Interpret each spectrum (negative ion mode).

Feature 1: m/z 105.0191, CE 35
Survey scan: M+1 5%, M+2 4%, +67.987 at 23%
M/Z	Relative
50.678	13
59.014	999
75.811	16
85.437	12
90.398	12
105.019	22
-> Ion formula C3H5O4-; adduct and structure open. This scan alone may not settle the call. Confidence 0.93. RT = 288 s.
Assigned peaks: 59.014 C2H3O2- (loss of CH2O2) | 105.019 C3H5O4- precursor

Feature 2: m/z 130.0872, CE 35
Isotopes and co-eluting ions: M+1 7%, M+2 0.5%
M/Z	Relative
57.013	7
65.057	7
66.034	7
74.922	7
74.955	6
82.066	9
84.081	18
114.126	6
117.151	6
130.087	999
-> Tentative composition C6H12NO2-. RT = 287 s

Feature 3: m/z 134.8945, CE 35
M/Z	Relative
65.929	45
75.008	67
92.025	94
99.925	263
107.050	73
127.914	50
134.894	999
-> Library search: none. Formula: undetermined. RT = 288 s

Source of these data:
Species: Vibrio cholerae
Instrument: Thermo Fusion Orbitrap
Method: hilic neg
Strain: N16961 background
Material: bacterial cells
Sample: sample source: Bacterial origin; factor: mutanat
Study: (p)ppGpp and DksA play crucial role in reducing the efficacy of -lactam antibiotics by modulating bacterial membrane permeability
